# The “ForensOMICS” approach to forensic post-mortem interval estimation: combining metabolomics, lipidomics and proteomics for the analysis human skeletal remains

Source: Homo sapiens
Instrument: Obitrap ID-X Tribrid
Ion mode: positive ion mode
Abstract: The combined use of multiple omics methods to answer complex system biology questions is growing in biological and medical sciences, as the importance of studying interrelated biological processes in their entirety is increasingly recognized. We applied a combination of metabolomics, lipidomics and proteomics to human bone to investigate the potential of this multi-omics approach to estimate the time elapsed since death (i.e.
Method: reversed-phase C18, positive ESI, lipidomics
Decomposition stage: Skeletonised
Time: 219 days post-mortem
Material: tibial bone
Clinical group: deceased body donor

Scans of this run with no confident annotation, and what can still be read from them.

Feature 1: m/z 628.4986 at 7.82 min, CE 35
619.8975 20 | 378.8093 20 | 369.3522 100 | 262.3252 18 | 177.1120 30 C8H17O4+ | 133.0855 86 | 89.0593 77 C4H9O2+ | 87.0439 22 C4H7O2+ | 85.1007 20 C6H13+ | 81.0696 19 C6H9+
Identity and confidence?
Ion C32H70NO10+, likely [M+NH4]+ of C32H66O10; structure open. Confidence 0.71. The spectrum may be mixed.
Structure candidates for C32H66O10 [M+NH4]+, most likely first: CCCCCCCCCCCCCCOCCOCCOCCOCCOCCOCCOCCOCCOCCO, p=39% | none of these, p=61%

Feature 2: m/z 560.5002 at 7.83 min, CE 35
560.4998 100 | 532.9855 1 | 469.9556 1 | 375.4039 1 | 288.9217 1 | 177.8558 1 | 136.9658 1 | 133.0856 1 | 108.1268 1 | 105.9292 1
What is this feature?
The ion is C34H67NNaO3+. Another ion of the same compound would help confirm this.

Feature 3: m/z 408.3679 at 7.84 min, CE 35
263.3106 37 | 195.1222 100 C8H19O5+ | 187.9706 35 | 133.0857 71 | 89.0595 83
What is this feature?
Ion C22H50NO5+, likely [M+NH4]+ of C22H46O5; structure open. Confidence 0.75.
Structure candidates for C22H46O5 [M+NH4]+, most likely first: 2-[2-[2-(2-tetradecoxyethoxy)ethoxy]ethoxy]ethanol, CCCCCCCCCCCCCCOCCOCCOCCOCCO, p=42% | none of these, p=58%

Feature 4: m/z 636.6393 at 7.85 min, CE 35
591.5814 100 C38H75N2O2+ (C2H7N lost) | 353.3523 29 C22H45N2O+ | 338.3413 4 C22H44NO+ | 336.3253 38 C22H42NO+ | 327.3364 28 C20H43N2O+ | 310.3096 41 C20H40NO+ | 177.1117 5 | 133.0855 12 | 89.0593 18 | 87.0437 5 C4H7O2+
What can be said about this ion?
Ion formula probably C40H82N3O2+. Confidence 0.61. The spectrum may be mixed.
Structure candidates for C40H81N3O2 [M+H]+, most likely first: N-[2-[2-(octadecanoylamino)ethylamino]ethyl]octadecanamide, CCCCCCCCCCCCCCCCCC(=O)NCCNCCNC(=O)CCCCCCCCCCCCCCCCC, p=26% | none of these, p=74%

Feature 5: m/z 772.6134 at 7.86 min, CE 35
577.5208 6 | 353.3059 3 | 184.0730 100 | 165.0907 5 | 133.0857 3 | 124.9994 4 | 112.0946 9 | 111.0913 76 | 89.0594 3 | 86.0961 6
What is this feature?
Low-mass fragments fit 111.0913 C6H11N2+, 86.0961 C5H12N+.

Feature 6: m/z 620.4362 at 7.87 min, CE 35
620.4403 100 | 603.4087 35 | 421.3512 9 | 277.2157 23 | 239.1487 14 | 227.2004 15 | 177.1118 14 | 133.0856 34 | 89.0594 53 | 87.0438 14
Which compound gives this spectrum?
Mass differences fit NH3 to 603.4087. Low-mass fragments fit 89.0594 C4H9O2+, 87.0438 C4H7O2+. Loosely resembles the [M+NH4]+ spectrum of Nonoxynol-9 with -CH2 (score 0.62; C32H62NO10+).

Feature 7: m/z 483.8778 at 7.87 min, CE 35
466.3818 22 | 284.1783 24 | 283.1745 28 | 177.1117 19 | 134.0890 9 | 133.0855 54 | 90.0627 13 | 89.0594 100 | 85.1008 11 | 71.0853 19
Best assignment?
Low-mass fragments fit 89.0594 C4H9O2+, 85.1008 C6H13+, 71.0853 C5H11+. The spectrum may be mixed.

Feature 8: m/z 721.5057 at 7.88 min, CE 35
530.7204 14 | 417.9779 13 | 352.4134 14 | 321.7738 14 | 184.0742 100 C12H10NO+ | 148.9669 13
Annotation?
Ion formula probably C44H70N2O4P+. Another ion of the same compound would help confirm this. Confidence 0.79.

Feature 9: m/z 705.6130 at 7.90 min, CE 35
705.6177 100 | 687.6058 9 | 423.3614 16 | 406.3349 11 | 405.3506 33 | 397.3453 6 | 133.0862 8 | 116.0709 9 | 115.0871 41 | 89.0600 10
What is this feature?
Low-mass fragments fit 116.0709 C5H10NO2+, 89.0600 C4H9O2+.

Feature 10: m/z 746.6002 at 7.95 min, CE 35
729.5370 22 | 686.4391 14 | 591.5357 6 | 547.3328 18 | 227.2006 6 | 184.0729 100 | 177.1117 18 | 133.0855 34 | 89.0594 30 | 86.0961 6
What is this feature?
Low-mass fragments fit 89.0594 C4H9O2+, 86.0961 C5H12N+.

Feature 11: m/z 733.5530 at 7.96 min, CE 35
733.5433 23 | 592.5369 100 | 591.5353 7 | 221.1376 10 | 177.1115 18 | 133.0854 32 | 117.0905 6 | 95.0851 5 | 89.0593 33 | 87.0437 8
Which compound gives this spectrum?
Low-mass fragments fit 117.0905 C6H13O2+, 95.0851 C7H11+, 89.0593 C4H9O2+, 87.0437 C4H7O2+. The spectrum may be mixed.

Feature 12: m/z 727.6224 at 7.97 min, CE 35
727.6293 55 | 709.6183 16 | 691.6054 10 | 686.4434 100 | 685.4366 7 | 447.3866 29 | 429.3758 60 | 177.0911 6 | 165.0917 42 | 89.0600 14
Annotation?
Low-mass fragments fit 89.0600 C4H9O2+. The spectrum may be mixed.

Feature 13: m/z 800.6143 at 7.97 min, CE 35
186.0775 9 | 185.0766 24 | 184.0731 100 C5H15NO4P+ | 139.1227 6 | 124.9996 7 C2H6O4P+
Identity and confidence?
The ion is C45H87NO8P+. A better scan would help confirm this. Confidence 0.98.

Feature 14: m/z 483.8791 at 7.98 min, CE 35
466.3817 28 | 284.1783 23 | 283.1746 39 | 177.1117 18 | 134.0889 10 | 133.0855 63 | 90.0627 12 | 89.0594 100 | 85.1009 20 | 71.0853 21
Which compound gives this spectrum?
Low-mass fragments fit 89.0594 C4H9O2+, 85.1009 C6H13+, 71.0853 C5H11+. The spectrum may be mixed.

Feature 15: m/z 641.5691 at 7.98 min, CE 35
624.5126 17 | 177.1117 25 | 173.0806 53 C8H13O4+ | 133.0861 20 | 113.0593 100 C6H9O2+ | 95.0487 26 C6H7O+ | 89.0593 49 | 85.0645 24 C5H9O+ | 83.0853 14 C6H11+ | 83.0489 65 C5H7O+
What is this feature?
Ion formula probably C39H77O6+. Confidence 0.80.

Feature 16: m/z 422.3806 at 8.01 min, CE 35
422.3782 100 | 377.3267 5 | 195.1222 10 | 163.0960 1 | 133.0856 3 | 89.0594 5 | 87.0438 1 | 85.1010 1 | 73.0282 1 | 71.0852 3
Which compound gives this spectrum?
Low-mass fragments fit 163.0960 C7H15O4+, 89.0594 C4H9O2+, 87.0438 C4H7O2+, 85.1010 C6H13+, 73.0282 C3H5O2+, 71.0852 C5H11+.

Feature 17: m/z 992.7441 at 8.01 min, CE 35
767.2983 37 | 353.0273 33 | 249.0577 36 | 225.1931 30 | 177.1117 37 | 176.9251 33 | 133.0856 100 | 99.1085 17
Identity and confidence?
Ion formula probably C59H104NNaO7P+. Another ion of the same compound would help confirm this.

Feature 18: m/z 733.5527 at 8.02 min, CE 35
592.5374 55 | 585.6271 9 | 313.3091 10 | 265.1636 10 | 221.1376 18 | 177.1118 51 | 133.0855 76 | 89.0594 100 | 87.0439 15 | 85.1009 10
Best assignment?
Low-mass fragments fit 89.0594 C4H9O2+, 87.0439 C4H7O2+, 85.1009 C6H13+. The spectrum may be mixed.

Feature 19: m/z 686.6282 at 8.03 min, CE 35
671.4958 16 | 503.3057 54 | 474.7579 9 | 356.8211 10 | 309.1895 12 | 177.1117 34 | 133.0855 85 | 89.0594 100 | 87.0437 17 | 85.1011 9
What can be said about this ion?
Low-mass fragments fit 89.0594 C4H9O2+, 87.0437 C4H7O2+, 85.1011 C6H13+.

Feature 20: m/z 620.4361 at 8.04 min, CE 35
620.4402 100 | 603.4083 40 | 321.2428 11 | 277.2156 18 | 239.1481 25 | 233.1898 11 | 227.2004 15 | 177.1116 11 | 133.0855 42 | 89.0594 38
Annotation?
Mass differences fit NH3 to 603.4083. Low-mass fragments fit 89.0594 C4H9O2+.

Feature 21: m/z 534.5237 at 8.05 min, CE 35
534.5213 22 C35H68NO2+ precursor | 278.2836 37 C19H36N+ | 264.2681 82 C18H34N+ | 221.1381 17 | 177.1119 26 | 133.0856 74 | 89.0594 100 | 87.0438 19 C4H7O2+ | 73.0282 25 C3H5O2+ | 71.0852 21 C5H11+
Which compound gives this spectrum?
A weak lead: Cer 35:1;O2, C35H69NO3, [M+H-H2O]+. Another ion of the same compound would help confirm this. Confidence 0.57. The spectrum may be mixed.

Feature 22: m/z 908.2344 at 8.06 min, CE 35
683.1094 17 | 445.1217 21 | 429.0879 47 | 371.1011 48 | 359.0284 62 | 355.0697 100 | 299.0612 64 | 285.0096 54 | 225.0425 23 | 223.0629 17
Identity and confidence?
Reads as siloxane background ion. Confidence 0.95.

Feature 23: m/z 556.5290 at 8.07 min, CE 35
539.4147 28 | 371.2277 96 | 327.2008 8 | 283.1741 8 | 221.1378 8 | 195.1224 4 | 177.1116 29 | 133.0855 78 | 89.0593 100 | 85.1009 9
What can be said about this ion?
Low-mass fragments fit 89.0593 C4H9O2+, 85.1009 C6H13+. The spectrum may be mixed.

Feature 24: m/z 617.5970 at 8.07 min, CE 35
600.5696 34 C40H74NO2+ (NH3 lost) | 394.3670 63 C25H48NO2+ | 354.3556 36 | 353.3529 70 C22H45N2O+ | 337.3295 72 | 336.3253 61 C22H42NO+ | 284.2581 41 C17H34NO2+ | 266.2475 100 C17H32NO+ | 186.8144 28 | 95.0852 33 C7H11+
What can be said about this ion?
Ion formula probably C40H77N2O2+. Confidence 0.74. The spectrum may be mixed.

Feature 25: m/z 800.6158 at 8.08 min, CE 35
800.6142 24 C45H87NO8P+ precursor | 603.5338 7 C39H71O4+ | 339.2892 15 C21H39O3+ | 184.0730 100 C5H15NO4P+ | 124.9996 4 C2H6O4P+ | 86.0962 5 C5H12N+
Best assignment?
Ion formula probably C45H87NO8P+. Confidence 0.79.

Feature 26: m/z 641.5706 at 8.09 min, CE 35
372.8134 11 | 330.1284 11 | 173.0803 48 C8H13O4+ | 133.0855 37 | 113.0594 100 C6H9O2+ | 95.0488 23 C6H7O+ | 89.0594 51 | 85.1010 18 C6H13+ | 85.0645 24 C5H9O+ | 83.0488 48 C5H7O+
Which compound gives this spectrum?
Ion formula probably C39H77O6+. Confidence 0.80.

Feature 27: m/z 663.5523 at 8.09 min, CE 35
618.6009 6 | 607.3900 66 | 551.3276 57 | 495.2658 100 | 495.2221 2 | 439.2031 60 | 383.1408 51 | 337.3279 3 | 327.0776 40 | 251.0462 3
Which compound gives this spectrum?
Ion formula probably C39H76NaO6+. Another ion of the same compound would help confirm this. Some main peaks are unassigned, so the spectrum may be mixed. The spectrum may be mixed.

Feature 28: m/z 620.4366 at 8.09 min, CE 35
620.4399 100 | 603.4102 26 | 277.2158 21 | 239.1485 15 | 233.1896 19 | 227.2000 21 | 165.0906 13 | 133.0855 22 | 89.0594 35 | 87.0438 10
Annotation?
Mass differences fit NH3 to 603.4102. Low-mass fragments fit 89.0594 C4H9O2+, 87.0438 C4H7O2+. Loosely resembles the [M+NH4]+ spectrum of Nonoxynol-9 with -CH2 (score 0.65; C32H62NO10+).

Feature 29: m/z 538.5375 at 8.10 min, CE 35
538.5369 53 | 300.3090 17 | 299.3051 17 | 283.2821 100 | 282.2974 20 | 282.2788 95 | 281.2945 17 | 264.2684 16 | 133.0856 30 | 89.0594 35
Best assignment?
The ion is C34H69N2O2+. What was isolated is the M+1 isotope of that ion. Confidence 0.98. The spectrum may be mixed.

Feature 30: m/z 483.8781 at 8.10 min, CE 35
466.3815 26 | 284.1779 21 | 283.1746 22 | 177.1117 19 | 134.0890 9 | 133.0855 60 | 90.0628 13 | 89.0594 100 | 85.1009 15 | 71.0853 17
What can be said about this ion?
Low-mass fragments fit 89.0594 C4H9O2+, 85.1009 C6H13+, 71.0853 C5H11+. The spectrum may be mixed.

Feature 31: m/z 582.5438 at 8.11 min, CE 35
537.5346 63 | 442.2292 2 | 310.3101 4 C20H40NO+ | 299.3053 23 | 283.2622 7 C18H35O2+ | 282.2786 100 C18H36NO+ | 281.2945 27 | 254.2482 3 | 133.0856 6 | 89.0594 12
What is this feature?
Ion formula probably C36H72NO4+. Confidence 0.50. The spectrum may be mixed.

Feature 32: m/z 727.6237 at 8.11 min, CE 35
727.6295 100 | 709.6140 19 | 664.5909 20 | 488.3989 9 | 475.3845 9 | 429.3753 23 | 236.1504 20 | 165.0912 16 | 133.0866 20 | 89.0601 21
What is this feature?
Ion formula probably C43H84NO7+. What was isolated is the M+1 isotope of that ion. The spectrum may be mixed.

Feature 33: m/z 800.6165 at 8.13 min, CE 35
800.6176 22 C45H87NO8P+ precursor | 603.5350 10 | 339.2896 26 C21H39O3+ | 184.0730 100 C5H15NO4P+ | 133.0857 5 | 124.9995 7 C2H6O4P+ | 89.0594 5 | 86.0961 5 C5H12N+
What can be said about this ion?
Ion formula probably C45H87NO8P+. The spectrum may be mixed.

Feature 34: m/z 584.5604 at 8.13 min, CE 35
584.5588 19 C36H74NO4+ precursor | 566.5494 63 C36H72NO3+ (H2O lost) | 371.2276 88 | 282.2788 21 C18H36NO+ | 241.2157 38 C15H29O2+ | 177.1119 32 | 133.0855 84 | 103.0386 33 C4H7O3+ | 89.0594 100 | 85.1009 21 C6H13+
What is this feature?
Ion formula probably C36H74NO4+. The call may need more than this one scan. Confidence 0.61. The spectrum may be mixed.
